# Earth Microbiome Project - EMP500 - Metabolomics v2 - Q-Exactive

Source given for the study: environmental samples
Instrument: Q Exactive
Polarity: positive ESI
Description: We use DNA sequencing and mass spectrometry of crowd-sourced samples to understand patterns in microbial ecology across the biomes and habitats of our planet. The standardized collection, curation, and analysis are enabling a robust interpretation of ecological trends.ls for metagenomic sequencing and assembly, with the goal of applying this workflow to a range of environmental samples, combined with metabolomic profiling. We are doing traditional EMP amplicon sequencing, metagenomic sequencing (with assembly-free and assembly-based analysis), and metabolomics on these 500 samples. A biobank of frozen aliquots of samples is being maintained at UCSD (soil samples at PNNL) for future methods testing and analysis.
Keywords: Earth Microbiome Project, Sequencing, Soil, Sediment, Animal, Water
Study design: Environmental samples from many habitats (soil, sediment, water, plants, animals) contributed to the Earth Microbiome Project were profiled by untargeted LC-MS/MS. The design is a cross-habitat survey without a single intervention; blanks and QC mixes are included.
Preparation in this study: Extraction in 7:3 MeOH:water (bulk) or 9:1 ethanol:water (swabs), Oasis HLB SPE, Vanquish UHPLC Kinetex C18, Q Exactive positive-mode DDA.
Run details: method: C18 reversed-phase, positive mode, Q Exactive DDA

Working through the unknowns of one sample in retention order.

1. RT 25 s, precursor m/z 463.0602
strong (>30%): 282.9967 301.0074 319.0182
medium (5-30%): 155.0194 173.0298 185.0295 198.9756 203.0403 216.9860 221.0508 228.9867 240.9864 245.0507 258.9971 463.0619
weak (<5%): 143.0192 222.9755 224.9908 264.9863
Neutral losses: C6H10O5 to 301.0074, C6H12O6 to 282.9967.

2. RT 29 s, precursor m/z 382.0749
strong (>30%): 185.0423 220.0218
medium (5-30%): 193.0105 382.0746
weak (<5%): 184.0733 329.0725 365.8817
Ion formula probably C14H17NNaO10+.
Peaks:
  185.0423 C6H10NaO5+
  193.0105 C7H6NaO5+
  220.0218 C8H7NNaO5+
  382.0746 C14H17NNaO10+ precursor
Possible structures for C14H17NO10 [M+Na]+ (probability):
  Triglochinin, N#CC(OC1OC(CO)C(O)C(O)C1O)=C(C=CC(=O)O)CC(=O)O (0.05)
  N#CC(=CC=C(CC(=O)O)C(=O)O)OC1OC(CO)C(O)C(O)C1O (0.05)
  O=C(COc1ccccc1[N+](=O)[O-])OC1OC(CO)C(O)C(O)C1O (in silico) (0.03)
  not listed (0.87)

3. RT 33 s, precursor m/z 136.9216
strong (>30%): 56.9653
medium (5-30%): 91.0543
Neutral losses: SO3 to 56.9653.
